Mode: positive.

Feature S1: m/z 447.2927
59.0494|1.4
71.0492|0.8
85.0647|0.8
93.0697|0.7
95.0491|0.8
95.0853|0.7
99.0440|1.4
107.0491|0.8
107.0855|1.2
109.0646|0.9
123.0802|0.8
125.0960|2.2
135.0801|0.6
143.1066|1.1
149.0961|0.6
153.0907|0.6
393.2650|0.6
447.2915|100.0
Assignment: [M+Na]+ of C21H44O8; best candidate, uncertain: PPG (7), CC(O)COC(C)COC(C)COC(C)COC(C)COC(C)COC(C)CO. Class: Organooxygen compounds. This ion alone may not settle the call. Estimated probability 0.66. Eluted at 269 s.

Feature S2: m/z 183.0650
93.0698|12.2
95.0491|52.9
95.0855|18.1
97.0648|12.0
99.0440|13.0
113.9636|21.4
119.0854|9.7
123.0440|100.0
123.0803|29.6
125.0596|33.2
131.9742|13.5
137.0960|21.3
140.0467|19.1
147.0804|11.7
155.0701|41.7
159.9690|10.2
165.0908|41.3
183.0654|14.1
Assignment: Neutral losses: CO to 155.0701, C2H4O2 to 123.0440, C3H2O3 to 97.0648. Peaks explained: 155.0701 C8H11O3+, 125.0596 C7H9O2+, 123.0440 C7H7O2+, 99.0440 C5H7O2+, 95.0855 C7H11+, 95.0491 C6H7O+. Tentatively Syringaldehyde, COc1cc(C=O)cc(OC)c1O or a related isomer (C9H10O4, [M+H]+). Estimated probability 0.56. Eluted at 269 s.
Chance of each structure for C9H10O4 [M+H]+: Syringaldehyde, COc1cc(C=O)cc(OC)c1O: 0.35; methyl 3,9-dioxatricyclo[6.1.0.02,4]non-6-ene-4-carboxylate, COC(=O)C12CC=CC3OC3C1O2: 0.05; COC(=O)C12C=CC(C=CC1)OO2: 0.05; something else: 0.55

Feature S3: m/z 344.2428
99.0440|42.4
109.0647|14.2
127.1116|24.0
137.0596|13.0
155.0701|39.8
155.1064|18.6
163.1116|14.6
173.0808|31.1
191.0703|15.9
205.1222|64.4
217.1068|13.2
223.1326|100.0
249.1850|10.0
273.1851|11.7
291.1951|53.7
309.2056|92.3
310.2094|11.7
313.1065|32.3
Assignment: Neutral losses: H2O + NH3 to 309.2056. Main product ions: 309.2056 C18H29O4+, 291.1951 C18H27O3+, 173.0808 C8H13O4+, 155.0701 C8H11O3+, 127.1116 C8H15O+, 99.0440 C5H7O2+. Ion C18H34NO5+, likely [M+NH4]+ of C18H30O5; structure open. Estimated probability 0.91. Eluted at 270 s.

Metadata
Source given for the study: built environment
MS platform: Q Exactive
Sample metadata: extract: 50% ethanol; surface location: floor_by_exit; method: C18 positive ESI Q Exactive Plus; setting: teaching building; material: linoleum surface swab
Title: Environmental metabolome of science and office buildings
